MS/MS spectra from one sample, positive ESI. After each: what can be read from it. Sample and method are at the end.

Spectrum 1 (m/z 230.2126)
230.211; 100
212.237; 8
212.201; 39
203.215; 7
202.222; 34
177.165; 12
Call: The ion is C13H28NO2+. This scan alone may not settle the call. Eluted at 5.1 min.

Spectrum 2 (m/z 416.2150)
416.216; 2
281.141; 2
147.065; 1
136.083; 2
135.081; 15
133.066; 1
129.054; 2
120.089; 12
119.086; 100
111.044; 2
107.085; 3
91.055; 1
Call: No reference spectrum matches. No confident formula. Fragments with one fitting formula: 135.081 C9H11O+, 119.086 C9H11+. Eluted at 5.1 min.

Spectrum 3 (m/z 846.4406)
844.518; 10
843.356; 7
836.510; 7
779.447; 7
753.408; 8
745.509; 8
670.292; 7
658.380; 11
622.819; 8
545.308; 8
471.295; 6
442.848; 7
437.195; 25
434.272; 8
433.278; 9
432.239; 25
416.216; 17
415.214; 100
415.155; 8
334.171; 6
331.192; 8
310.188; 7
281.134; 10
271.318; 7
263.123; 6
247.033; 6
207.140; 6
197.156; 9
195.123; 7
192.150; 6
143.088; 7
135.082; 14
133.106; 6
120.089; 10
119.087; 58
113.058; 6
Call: Ion formula probably C48H64NO12+. Another ion of the same compound would help confirm this. Eluted at 5.1 min.
Assigned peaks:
  658.380 C33H56NO12+ (loss of C15H8)
  545.308 C31H45O8+
  471.295 C25H43O8+
  437.195 C26H29O6+
  434.272 C21H40NO8+
  433.278 C22H41O8+
  432.239 C24H34NO6+
  415.214 C27H29NO3+•
  195.123 C8H19O5+

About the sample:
Sample origin: Homo sapiens
Acquired on: maXis
Study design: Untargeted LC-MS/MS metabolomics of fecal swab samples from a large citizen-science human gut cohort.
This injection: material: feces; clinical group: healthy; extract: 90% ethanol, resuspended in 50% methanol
Project: AmericanGut3K dataset
